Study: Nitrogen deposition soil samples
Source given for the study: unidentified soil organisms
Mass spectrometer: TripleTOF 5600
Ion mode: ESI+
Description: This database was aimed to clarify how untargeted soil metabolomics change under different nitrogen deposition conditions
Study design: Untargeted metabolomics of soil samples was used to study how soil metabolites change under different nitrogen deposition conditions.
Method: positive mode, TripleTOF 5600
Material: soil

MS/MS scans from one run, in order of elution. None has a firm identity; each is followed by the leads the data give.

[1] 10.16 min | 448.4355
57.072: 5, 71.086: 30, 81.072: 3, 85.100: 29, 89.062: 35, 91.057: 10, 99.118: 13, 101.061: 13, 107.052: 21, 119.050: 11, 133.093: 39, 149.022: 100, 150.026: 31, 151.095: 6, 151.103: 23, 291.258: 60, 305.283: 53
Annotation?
Best ion formula, uncertain: C26H58NO4+. This scan alone may not settle the call. Some main peaks are unassigned, so the spectrum may be mixed.

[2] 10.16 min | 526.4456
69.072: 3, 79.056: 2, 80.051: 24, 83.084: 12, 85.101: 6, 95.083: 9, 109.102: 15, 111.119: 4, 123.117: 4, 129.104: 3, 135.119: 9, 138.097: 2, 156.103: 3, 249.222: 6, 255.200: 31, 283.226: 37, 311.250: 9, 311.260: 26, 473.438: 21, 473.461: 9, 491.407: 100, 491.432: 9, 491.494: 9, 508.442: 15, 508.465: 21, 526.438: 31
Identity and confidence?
The ion is C31H60NO5+. This scan alone may not settle the call.
Assigned peaks: 85.101: C6H13+ | 109.102: C8H13+ | 111.119: C8H15+ | 123.117: C9H15+ | 249.222: C17H29O+ | 283.226: C17H31O3+ | 311.260: C19H35O3+ | 491.407: C31H55O4+ loss of H2O + NH3

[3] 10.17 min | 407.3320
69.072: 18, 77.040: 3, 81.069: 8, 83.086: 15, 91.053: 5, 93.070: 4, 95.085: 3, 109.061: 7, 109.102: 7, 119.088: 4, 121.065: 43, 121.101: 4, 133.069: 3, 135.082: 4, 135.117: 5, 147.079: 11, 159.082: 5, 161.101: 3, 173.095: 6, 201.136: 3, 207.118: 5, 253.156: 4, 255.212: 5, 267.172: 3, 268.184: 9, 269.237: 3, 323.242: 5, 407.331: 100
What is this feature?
Best ion formula, uncertain: C29H43O+. This scan alone may not settle the call.
Ranked candidates for C29H42O [M+H]+: CCC(C=CC(C)C1CCC2C3C=CC4=CC(=O)C=CC4(C)C3CCC12C)C(C)C 0.15 | not listed 0.85
Assigned peaks: 77.040: C6H5+ | 81.069: C6H9+ | 83.086: C6H11+ | 91.053: C7H7+ | 93.070: C7H9+ | 95.085: C7H11+ | 109.102: C8H13+ | 121.065: C8H9O+ | 121.101: C9H13+ | 135.082: C9H11O+ | 135.117: C10H15+ | 147.079: C10H11O+ | 159.082: C11H11O+ | 173.095: C12H13O+ | 207.118: C16H15+ | 255.212: C19H27+ | 407.331: C29H43O+ (precursor)

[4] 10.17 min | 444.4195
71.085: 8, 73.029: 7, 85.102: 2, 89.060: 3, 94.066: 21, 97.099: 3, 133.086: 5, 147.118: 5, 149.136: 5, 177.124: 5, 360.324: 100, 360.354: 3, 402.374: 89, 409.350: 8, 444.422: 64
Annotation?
Likely formula C30H53NO ([M+H]+, ion C30H54NO+).
Ranked candidates for C30H53NO [M+H]+: CCCCCCCCCCCCCCCCCC(=O)Nc1c(C(C)C)cccc1C(C)C (in silico) 0.23 | not listed 0.77
Assigned peaks: 71.085: C5H11+ | 94.066: C6H8N+ | 147.118: C11H15+ | 360.324: C24H42NO+ loss of C6H12 | 402.374: C27H48NO+ loss of C3H6 | 444.422: C30H54NO+ (precursor)

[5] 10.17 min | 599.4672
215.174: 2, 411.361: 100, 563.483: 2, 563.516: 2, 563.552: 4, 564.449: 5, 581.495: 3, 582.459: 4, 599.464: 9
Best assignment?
Likely formula C38H62O5 ([M+H]+, ion C38H63O5+).
Ranked candidates for C38H62O5 [M+H]+: CC1CCC2(C(=O)OC(C)(C)C(=O)OC(C)(C)C)CCC3(C)C(=CCC4C5(C)CCC(O)C(C)(C)C5CCC43C)C2C1C 0.44 | not listed 0.56
Assigned peaks: 411.361: C29H47O+ | 599.464: C38H63O5+ (precursor)

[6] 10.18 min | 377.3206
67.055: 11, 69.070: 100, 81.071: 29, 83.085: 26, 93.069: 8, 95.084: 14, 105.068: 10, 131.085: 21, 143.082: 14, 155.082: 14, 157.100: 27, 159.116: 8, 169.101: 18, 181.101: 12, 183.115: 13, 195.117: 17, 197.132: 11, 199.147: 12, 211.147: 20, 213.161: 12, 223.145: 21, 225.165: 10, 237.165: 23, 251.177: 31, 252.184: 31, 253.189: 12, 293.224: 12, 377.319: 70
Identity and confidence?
Best ion formula, uncertain: C28H41+.
Assigned peaks: 67.055: C5H7+ | 69.070: C5H9+ | 81.071: C6H9+ | 83.085: C6H11+ | 93.069: C7H9+ | 131.085: C10H11+ | 157.100: C12H13+ | 159.116: C12H15+ | 169.101: C13H13+ | 181.101: C14H13+ | 195.117: C15H15+ | 197.132: C15H17+ | 199.147: C15H19+ | 211.147: C16H19+ | 225.165: C17H21+ | 237.165: C18H21+ | 293.224: C22H29+ loss of C6H12 | 377.319: C28H41+ (precursor)

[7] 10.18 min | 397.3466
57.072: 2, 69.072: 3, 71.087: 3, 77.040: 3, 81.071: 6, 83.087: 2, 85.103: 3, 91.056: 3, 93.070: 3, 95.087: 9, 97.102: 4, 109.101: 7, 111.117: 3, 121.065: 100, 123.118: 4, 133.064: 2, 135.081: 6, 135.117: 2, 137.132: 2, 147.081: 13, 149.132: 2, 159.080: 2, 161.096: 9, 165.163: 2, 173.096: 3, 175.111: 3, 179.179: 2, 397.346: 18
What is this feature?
Likely formula C28H44O ([M+H]+, ion C28H45O+).
Ranked candidates for C28H44O [M+H]+: CC(C)C(C)CCC(C)C1CCC2C3CCC4=CC(=O)C=CC4(C)C3CCC12C (in silico) 0.10 | CCC(CCC(C)C1CCC2C1CCC1C2CCC2=CC(=O)C=CC21C)C(C)C 0.06 | not listed 0.84
Assigned peaks: 81.071: C6H9+ | 95.087: C7H11+ | 97.102: C7H13+ | 109.101: C8H13+ | 121.065: C8H9O+ | 123.118: C9H15+ | 135.081: C9H11O+ | 147.081: C10H11O+ | 161.096: C11H13O+ | 397.346: C28H45O+ (precursor)

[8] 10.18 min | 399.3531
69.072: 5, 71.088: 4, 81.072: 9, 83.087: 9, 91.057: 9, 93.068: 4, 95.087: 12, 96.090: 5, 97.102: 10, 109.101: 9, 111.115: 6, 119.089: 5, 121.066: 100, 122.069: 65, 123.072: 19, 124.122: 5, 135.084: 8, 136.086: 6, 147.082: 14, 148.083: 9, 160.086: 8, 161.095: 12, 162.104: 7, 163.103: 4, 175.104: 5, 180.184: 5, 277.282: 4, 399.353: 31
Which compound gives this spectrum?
Best ion formula, uncertain: C28H45O+. What was isolated is the M+2 isotope of that ion.

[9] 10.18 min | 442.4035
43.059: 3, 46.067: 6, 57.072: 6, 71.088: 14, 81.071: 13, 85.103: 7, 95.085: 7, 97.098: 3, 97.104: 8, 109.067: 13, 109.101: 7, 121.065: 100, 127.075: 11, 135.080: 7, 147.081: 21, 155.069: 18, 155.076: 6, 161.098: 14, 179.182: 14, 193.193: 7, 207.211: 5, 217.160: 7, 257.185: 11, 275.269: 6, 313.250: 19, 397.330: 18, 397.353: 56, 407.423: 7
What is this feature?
Best ion formula, uncertain: C30H52NO+. This scan alone may not settle the call.
Ranked candidates for C30H51NO [M+H]+: C=C(C)C1CCC2(CN)CCC3(C)C(CCC4C5(C)CCC(O)C(C)(C)C5CCC43C)C12 0.07 | CC1(C)CCC2(CN)CCC3(C)C(=CCC4C5(C)CCC(O)C(C)(C)C5CCC43C)C2C1 0.06 | C=C(C)C1CCC2(CO)CCC3(C)C(CCC4C5(C)CCC(N)C(C)(C)C5CCC43C)C12 0.06 | CC1(CO)CCC2(C)CCC3(C)C(=CCC4C5(C)CCCNC(C)(C)C5CCC43C)C2C1 0.04 | not listed 0.77
Assigned peaks: 81.071: C6H9+ | 95.085: C7H11+ | 109.101: C8H13+ | 121.065: C8H9O+ | 135.080: C9H11O+ | 147.081: C10H11O+ | 161.098: C11H13O+ | 207.211: C15H27+ | 217.160: C15H21O+ | 313.250: C22H33O+

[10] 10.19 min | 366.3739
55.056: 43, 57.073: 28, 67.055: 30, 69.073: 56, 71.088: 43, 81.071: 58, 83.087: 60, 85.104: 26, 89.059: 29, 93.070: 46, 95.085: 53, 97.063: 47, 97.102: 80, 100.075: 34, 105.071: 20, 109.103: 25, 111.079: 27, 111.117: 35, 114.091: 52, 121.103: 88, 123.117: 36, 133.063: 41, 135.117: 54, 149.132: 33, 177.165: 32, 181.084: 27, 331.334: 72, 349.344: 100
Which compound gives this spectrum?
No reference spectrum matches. Candidate ion formulas, none certain: C24H48NO+ (76% of fragment height). Top candidate: [M+H]+ of C24H47NO. If C24H48NO+: assigned ions: 349.344 C24H45O+, 331.334 C24H43+, 177.165 C13H21+, 149.132 C11H17+, 135.117 C10H15+, 123.117 C9H15+, 121.103 C9H13+, 114.091 C6H12NO+, 111.117 C8H15+, 111.079 C7H11O+, 109.103 C8H13+, 105.071 C8H9+, 100.075 C5H10NO+, 97.102 C7H13+, 95.085 C7H11+, 93.070 C7H9+, 83.087 C6H11+, 81.071 C6H9+, 67.055 C5H7+.

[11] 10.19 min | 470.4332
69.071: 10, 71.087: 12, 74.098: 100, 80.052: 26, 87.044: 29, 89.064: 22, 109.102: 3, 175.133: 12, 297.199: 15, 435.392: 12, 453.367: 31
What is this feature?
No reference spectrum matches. Formula: undetermined. Small ions: 87.044 C4H7O2+, 74.098 C4H12N+, 71.087 C5H11+, 69.071 C5H9+.

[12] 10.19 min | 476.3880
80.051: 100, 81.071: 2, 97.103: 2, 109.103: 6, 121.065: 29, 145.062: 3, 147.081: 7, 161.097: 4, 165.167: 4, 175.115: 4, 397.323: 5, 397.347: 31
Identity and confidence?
Best ion formula, uncertain: C31H51NNaO+. Another ion of the same compound would help confirm this. Some main peaks are unassigned, so the spectrum may be mixed.

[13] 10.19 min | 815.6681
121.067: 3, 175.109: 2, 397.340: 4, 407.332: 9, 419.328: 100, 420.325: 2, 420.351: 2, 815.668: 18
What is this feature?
Likely formula C28H44O ([2M+Na]+, ion C56H88NaO2+). Another ion of the same compound would help confirm this.

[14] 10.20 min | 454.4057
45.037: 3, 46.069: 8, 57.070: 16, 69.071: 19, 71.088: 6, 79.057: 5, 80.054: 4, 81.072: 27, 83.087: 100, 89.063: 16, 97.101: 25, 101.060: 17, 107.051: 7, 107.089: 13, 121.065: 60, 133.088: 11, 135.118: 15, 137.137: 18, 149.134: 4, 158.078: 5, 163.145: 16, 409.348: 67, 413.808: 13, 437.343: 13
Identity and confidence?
Best ion formula, uncertain: C31H52NO+.

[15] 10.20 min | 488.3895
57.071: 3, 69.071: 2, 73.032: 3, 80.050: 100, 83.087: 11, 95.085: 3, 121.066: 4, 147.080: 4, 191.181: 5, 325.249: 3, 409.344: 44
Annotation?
Best ion formula, uncertain: C34H50NO+.
Assigned peaks: 80.050: C5H6N+ | 83.087: C6H11+ | 191.181: C14H23+ | 409.344: C29H45O+ loss of C5H5N

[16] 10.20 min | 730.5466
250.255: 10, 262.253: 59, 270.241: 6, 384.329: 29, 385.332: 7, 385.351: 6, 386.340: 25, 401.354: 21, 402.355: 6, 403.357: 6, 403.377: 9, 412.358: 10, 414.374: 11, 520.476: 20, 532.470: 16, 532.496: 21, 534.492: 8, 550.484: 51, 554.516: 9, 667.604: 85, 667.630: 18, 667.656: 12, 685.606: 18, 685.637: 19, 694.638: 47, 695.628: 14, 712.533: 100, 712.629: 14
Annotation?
Likely formula C40H75NO10 ([M+H]+, ion C40H76NO10+).
Ranked candidates for C40H75NO10 [M+H]+: CCCCCC=CCCCCCC=CCC(O)C(COC1OC(OCO)C(O)C(O)C1O)NC(=O)C(O)CCCCCCCCCCCCCC 0.05 | not listed 0.95
Assigned peaks: 250.255: C17H32N+ | 262.253: C18H32N+ | 270.241: C16H32NO2+ | 384.329: C26H42NO+ | 385.351: C27H45O+ | 403.377: C24H51O4+ | 520.476: C33H62NO3+ | 532.470: C34H62NO3+ | 532.496: C31H66NO5+ | 534.492: C34H64NO3+ | 550.484: C34H64NO4+ | 554.516: C34H68NO4+ | 712.533: C40H74NO9+ loss of H2O

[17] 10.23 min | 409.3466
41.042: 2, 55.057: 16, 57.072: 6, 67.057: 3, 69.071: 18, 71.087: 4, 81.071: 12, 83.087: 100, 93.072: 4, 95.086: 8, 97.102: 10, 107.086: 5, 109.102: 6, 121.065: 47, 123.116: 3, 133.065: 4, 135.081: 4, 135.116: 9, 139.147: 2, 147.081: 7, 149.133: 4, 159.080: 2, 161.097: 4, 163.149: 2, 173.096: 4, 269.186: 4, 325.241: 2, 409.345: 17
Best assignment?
Tentatively CCC(C=CC(C)C1CCC2C3CCC4=CC(=O)C=CC4(C)C3CCC12C)C(C)C (C29H44O, [M+H]+).
Ranked candidates for C29H44O [M+H]+: CCC(C=CC(C)C1CCC2C3CCC4=CC(=O)C=CC4(C)C3CCC12C)C(C)C 0.58 | CCC(C=CC(C)C1CCC2C3CC(=O)C4=CC=CCC4(C)C3CCC12C)C(C)C 0.06 | CCC(C=CC(C)C1CCC2C3CCC4=CC=CC(=O)C4(C)C3CCC12C)C(C)C 0.05 | not listed 0.31
Assigned peaks: 69.071: C5H9+ | 71.087: C5H11+ | 81.071: C6H9+ | 83.087: C6H11+ | 95.086: C7H11+ | 97.102: C7H13+ | 107.086: C8H11+ | 109.102: C8H13+ | 121.065: C8H9O+ | 135.081: C9H11O+ | 135.116: C10H15+ | 147.081: C10H11O+ | 161.097: C11H13O+ | 173.096: C12H13O+ | 409.345: C29H45O+ (precursor)

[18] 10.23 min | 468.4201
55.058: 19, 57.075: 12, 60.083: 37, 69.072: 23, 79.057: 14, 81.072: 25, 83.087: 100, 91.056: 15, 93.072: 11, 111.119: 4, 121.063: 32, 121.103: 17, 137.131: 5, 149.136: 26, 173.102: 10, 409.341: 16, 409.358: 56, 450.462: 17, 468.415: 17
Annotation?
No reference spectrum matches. Formula: undetermined. Small ions: 121.103 C9H13+, 83.087 C6H11+, 69.072 C5H9+.

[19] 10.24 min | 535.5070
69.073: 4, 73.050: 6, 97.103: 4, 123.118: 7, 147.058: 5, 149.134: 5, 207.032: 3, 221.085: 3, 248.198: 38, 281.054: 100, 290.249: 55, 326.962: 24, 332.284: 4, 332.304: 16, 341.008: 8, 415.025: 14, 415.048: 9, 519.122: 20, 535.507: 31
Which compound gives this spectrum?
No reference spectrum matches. Formula: undetermined. Small ions: 149.134 C11H17+, 123.118 C9H15+.
